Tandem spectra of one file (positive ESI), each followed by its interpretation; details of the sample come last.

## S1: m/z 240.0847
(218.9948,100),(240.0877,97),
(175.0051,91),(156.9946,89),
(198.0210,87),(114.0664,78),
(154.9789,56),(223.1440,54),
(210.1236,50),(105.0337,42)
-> Low-mass fragments fit 114.0664 C4H8N3O+. Eluted at 0.8 min.

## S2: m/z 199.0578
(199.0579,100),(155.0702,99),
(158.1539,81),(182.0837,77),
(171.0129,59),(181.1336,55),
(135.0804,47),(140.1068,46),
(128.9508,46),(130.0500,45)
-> Low-mass fragments fit 130.0500 C5H8NO3+. Eluted at 0.8 min.

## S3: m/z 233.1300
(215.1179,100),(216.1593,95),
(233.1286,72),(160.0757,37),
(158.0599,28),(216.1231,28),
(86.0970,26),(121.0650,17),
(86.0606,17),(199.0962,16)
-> Tentative composition C13H17N2O2+. (p = 0.83). Eluted at 0.8 min.
Peak formulas, by exact mass: 233.1286 = C13H17N2O2+ (precursor); 215.1179 = C13H15N2O+ (loss of H2O); 160.0757 = C10H10NO+ (loss of C3H7NO); 158.0599 = C10H8NO+ (loss of C3H9NO); 121.0650 = C8H9O+ (loss of C5H8N2O); 86.0970 = C5H12N+ (loss of C8H5NO2); 86.0606 = C4H8NO+ (loss of C9H9NO)

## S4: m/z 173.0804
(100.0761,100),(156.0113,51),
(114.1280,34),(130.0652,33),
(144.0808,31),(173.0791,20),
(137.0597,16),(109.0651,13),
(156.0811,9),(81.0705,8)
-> C8H13O4+; most likely C8H12O4 as [M+H]+. No structure assigned. Some main peaks are unassigned, so the spectrum may be mixed. Eluted at 0.8 min.

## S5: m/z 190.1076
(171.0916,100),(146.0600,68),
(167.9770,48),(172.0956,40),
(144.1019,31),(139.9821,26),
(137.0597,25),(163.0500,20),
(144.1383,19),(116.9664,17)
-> Tentative composition C8H16NO4+. Some main peaks are unassigned, so the spectrum may be mixed. Eluted at 0.8 min.

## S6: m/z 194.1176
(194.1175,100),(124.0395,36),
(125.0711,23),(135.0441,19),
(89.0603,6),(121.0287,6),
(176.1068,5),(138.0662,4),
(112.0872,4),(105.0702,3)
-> C11H16NO2+; most likely C11H15NO2 as [M+H]+. No structure assigned. Likely class: Pyridines and derivatives. (p = 0.88). Eluted at 0.8 min.
Peak formulas, by exact mass: 194.1175 = C11H16NO2+ (precursor); 176.1068 = C11H14NO+ (loss of H2O); 135.0441 = C8H7O2+ (loss of C3H9N); 124.0395 = C6H6NO2+ (loss of C5H10); 121.0287 = C7H5O2+ (loss of C4H11N); 105.0702 = C8H9+ (loss of C3H7NO2)

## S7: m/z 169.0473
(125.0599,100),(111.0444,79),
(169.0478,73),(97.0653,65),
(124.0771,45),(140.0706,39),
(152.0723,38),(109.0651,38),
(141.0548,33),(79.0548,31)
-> Low-mass fragments fit 97.0653 C6H9O+. Eluted at 0.8 min.

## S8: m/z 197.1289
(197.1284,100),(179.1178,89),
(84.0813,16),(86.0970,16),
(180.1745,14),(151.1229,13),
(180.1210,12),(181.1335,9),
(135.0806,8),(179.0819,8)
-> Tentative composition C10H17N2O2+. (p = 0.83). Eluted at 0.9 min.
Peak formulas, by exact mass: 197.1284 = C10H17N2O2+ (precursor); 179.1178 = C10H15N2O+ (loss of H2O); 151.1229 = C9H15N2+ (loss of CH2O2); 135.0806 = C9H11O+ (loss of CH6N2O); 86.0970 = C5H12N+ (loss of C5H5NO2); 84.0813 = C5H10N+ (loss of C5H7NO2)

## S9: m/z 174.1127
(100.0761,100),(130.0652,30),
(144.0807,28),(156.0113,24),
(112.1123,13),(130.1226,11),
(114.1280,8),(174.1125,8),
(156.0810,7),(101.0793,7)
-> C8H16NO3+; most likely C8H15NO3 as [M+H]+. No structure assigned. (p = 0.86). Eluted at 0.9 min.
Peak formulas, by exact mass: 174.1125 = C8H16NO3+ (precursor); 130.1226 = C7H16NO+ (loss of CO2); 112.1123 = C7H14N+ (loss of CH2O3); 100.0761 = C5H10NO+ (loss of C3H6O2)

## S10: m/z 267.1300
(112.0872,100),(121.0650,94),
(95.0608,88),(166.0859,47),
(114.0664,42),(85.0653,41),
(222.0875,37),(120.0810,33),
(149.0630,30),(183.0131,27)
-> Tentative formulas, best first: C8H19N4O6+ 0.48. Low-mass fragments fit 114.0664 C4H8N3O+, 95.0608 C5H7N2+. Eluted at 0.9 min.

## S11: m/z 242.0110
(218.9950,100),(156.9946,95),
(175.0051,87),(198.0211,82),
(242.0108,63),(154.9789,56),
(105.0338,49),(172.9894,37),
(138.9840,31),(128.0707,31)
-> Probably not a sample metabolite as such: iron adduct ion, FeC8H12NO4+. (p = 0.91). Eluted at 0.9 min.

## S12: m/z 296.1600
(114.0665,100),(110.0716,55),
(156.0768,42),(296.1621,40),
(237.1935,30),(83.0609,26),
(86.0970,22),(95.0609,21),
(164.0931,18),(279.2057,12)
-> Tentative composition C14H22N3O4+. This spectrum alone may not be enough to confirm it. (p = 0.67). Eluted at 0.9 min.
Peak formulas, by exact mass: 296.1621 = C14H22N3O4+ (precursor); 156.0768 = C6H10N3O2+ (loss of C8H12O2); 114.0665 = C4H8N3O+ (loss of C10H14O3); 110.0716 = C5H8N3+ (loss of C9H14O4); 95.0609 = C5H7N2+; 86.0970 = C5H12N+; 83.0609 = C4H7N2+

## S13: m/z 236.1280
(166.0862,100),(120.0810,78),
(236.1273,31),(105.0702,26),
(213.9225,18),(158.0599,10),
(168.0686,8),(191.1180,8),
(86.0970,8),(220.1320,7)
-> Tentatively Phe-C4:0, CCCC(=O)NC(Cc1ccccc1)C(=O)O or a related isomer (C13H17NO3, [M+H]+). Likely class: Carboxylic acids and derivatives. (p = 0.53). Eluted at 0.9 min.
Candidates for C13H17NO3 [M+H]+, with the chance of each: Phe-C4:0, CCCC(=O)NC(Cc1ccccc1)C(=O)O 0.23; 2-(2-methylpropanoylamino)-3-phenylpropanoic acid, CC(C)C(=O)NC(Cc1ccccc1)C(=O)O 0.06; none of these 0.71
Peak formulas, by exact mass: 236.1273 = C13H18NO3+ (precursor); 166.0862 = C9H12NO2+ (loss of C4H6O); 158.0599 = C10H8NO+ (loss of C3H10O2); 120.0810 = C8H10N+ (loss of C5H8O3); 105.0702 = C8H9+ (loss of C5H9NO3); 86.0970 = C5H12N+ (loss of C8H6O3)

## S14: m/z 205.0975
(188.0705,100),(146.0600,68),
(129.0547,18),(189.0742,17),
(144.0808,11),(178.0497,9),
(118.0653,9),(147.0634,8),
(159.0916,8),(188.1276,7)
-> [M+H]+ of C11H12N2O2, probably Tryptophan, NC(Cc1c[nH]c2ccccc12)C(=O)O. (p = 0.82). Eluted at 0.9 min.
Candidates for C11H12N2O2 [M+H]+, with the chance of each: Tryptophan, NC(Cc1c[nH]c2ccccc12)C(=O)O 0.82; none of these 0.18
Peak formulas, by exact mass: 188.0705 = C11H10NO2+ (loss of NH3); 159.0916 = C10H11N2+ tryptophan immonium; 146.0600 = C9H8NO+ (loss of C2H5NO); 144.0808 = C10H10N+ (loss of CH3NO2); 118.0653 = C8H8N+ from *c1c[nH]c2ccccc12

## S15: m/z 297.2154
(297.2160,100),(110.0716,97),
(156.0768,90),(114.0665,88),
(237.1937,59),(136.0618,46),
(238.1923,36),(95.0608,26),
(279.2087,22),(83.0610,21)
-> The ion is C14H30N2NaO3+. This ion alone may not settle the call. Eluted at 0.9 min.

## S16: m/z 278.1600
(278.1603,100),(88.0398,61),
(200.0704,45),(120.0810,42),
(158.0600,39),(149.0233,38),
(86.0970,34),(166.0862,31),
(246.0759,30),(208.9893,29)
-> Low-mass fragments fit 88.0398 C3H6NO2+, 86.0970 C5H12N+. Commonly read as 86.0970 (leucine or isoleucine immonium), though other structures fit. Eluted at 0.9 min.

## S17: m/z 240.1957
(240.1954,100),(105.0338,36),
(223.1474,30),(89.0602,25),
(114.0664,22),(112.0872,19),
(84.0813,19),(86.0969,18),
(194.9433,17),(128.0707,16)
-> The ion is C14H26NO2+. Eluted at 0.9 min.

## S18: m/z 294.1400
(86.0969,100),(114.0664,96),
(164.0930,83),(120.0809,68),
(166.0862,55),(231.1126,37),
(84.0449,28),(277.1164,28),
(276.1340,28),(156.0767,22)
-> Low-mass fragments fit 156.0767 C6H10N3O2+, 114.0664 C4H8N3O+, 86.0969 C5H12N+, 84.0449 C4H6NO+. Commonly read as 86.0969 (leucine or isoleucine immonium), 84.0449 (glutamate or glutamine fragment), though other structures fit. Eluted at 1.0 min.

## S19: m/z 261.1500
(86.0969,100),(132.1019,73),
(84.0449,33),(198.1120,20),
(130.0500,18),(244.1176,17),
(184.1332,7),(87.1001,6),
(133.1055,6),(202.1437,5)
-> Low-mass fragments fit 86.0969 C5H12N+, 84.0449 C4H6NO+. Commonly read as 86.0969 (leucine or isoleucine immonium), 84.0449 (glutamate or glutamine fragment), though other structures fit. Eluted at 1.0 min.

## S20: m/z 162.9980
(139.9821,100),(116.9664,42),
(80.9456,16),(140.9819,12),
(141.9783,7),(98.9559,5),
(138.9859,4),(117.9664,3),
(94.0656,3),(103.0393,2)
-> Reads as inorganic or metal-containing ion. (p = 0.80). Eluted at 1.0 min.

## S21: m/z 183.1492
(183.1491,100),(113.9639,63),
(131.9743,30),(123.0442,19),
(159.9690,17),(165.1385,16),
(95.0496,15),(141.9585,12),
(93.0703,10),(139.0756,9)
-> Tentative composition C10H19N2O+. This spectrum alone may not be enough to confirm it. Some main peaks are unassigned, so the spectrum may be mixed. Eluted at 1.0 min.

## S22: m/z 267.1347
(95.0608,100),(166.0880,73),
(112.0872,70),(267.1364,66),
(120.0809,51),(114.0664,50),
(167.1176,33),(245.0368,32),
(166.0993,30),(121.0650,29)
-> Low-mass fragments fit 121.0650 C8H9O+, 120.0809 C8H10N+, 114.0664 C4H8N3O+, 112.0872 C5H10N3+, 95.0608 C5H7N2+. Commonly read as 120.0809 (phenylalanine immonium), though other structures fit. Eluted at 1.0 min.

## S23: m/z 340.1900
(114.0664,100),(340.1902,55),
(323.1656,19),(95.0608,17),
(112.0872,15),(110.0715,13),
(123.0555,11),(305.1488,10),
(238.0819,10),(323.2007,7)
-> Tentative formulas, best first: C13H30N3O5S+ 0.15. Low-mass fragments fit 123.0555 C6H7N2O+, 114.0664 C4H8N3O+, 112.0872 C5H10N3+, 110.0715 C5H8N3+, 95.0608 C5H7N2+. Eluted at 1.0 min.

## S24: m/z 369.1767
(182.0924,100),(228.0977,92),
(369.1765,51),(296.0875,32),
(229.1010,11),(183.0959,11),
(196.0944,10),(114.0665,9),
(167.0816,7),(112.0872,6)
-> C16H25N4O6+; most likely C16H24N4O6 as [M+H]+. No structure assigned. (p = 0.76). Eluted at 1.0 min.
Peak formulas, by exact mass: 369.1765 = C16H25N4O6+ (precursor); 296.0875 = C12H14N3O6+ (loss of C4H11N); 228.0977 = C9H14N3O4+ (loss of C7H11NO2); 182.0924 = C8H12N3O2+ (loss of C8H13NO4); 167.0816 = C8H11N2O2+; 114.0665 = C4H8N3O+; 112.0872 = C5H10N3+

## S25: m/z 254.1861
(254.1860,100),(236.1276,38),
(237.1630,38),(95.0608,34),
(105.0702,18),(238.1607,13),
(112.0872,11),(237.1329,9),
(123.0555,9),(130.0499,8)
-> Tentative composition C13H24N3O2+. Eluted at 1.0 min.

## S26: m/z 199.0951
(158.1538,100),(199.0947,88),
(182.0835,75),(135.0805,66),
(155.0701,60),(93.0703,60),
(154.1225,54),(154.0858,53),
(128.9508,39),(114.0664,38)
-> Neutral losses: CH2O2 + H2O to 135.0805. Low-mass fragments fit 135.0805 C9H11O+, 114.0664 C4H8N3O+, 93.0703 C7H9+. Eluted at 1.0 min.

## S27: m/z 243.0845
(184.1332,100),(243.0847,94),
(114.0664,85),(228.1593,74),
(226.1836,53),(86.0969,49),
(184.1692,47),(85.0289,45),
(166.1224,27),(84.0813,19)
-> Low-mass fragments fit 114.0664 C4H8N3O+, 85.0289 C4H5O2+, 84.0813 C5H10N+. Commonly read as 84.0813 (lysine or pipecolate immonium), though other structures fit. Eluted at 1.0 min.

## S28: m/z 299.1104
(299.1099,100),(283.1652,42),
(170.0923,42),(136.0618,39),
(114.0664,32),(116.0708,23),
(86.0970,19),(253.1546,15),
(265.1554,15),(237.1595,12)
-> Low-mass fragments fit 170.0923 C7H12N3O2+, 136.0618 C5H6N5+, 116.0708 C5H10NO2+, 114.0664 C4H8N3O+, 86.0970 C5H12N+. Commonly read as 136.0618 (protonated adenine), 86.0970 (leucine or isoleucine immonium), though other structures fit. Eluted at 1.1 min.

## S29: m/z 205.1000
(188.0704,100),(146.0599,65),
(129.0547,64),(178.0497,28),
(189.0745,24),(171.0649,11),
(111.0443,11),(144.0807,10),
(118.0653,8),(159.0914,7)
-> C11H13N2O2+; most likely C11H12N2O2 as [M+H]+. No structure assigned. (p = 0.89). Eluted at 1.1 min.
Peak formulas, by exact mass: 188.0704 = C11H10NO2+ (loss of NH3); 159.0914 = C10H11N2+ (loss of CH2O2); 146.0599 = C9H8NO+ (loss of C2H5NO); 144.0807 = C10H10N+ (loss of CH3NO2); 118.0653 = C8H8N+ (loss of C3H5NO2); 111.0443 = C6H7O2+ (loss of C5H6N2)

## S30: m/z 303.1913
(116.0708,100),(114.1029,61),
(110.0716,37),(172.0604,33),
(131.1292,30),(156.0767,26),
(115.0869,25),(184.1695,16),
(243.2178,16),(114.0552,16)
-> C14H27N2O5+; most likely C14H26N2O5 as [M+H]+. No structure assigned. (p = 0.76). Eluted at 1.1 min.
Candidates for C14H26N2O5 [M+H]+, with the chance of each: 9-[[(1S)-4-amino-1-carboxybutyl]amino]-9-oxononanoic acid, NCCCC(NC(=O)CCCCCCCC(=O)O)C(=O)O 0.13; none of these 0.87
Peak formulas, by exact mass: 184.1695 = C11H22NO+ (loss of C3H5NO4); 172.0604 = C7H10NO4+ (loss of C7H17NO); 116.0708 = C5H10NO2+ (loss of C9H17NO3); 115.0869 = C5H11N2O+ (loss of C9H16O4); 114.0552 = C5H8NO2+ (loss of C9H19NO3)

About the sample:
Source given for the study: Homo sapiens
Acquired on: Q Exactive
Preparation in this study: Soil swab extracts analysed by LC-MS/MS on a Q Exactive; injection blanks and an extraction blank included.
This injection: material: soil beneath corpse left hip; health: post rupture; treatment: corpse decomposition; time: 14 days since placement; setting: pine forest
Data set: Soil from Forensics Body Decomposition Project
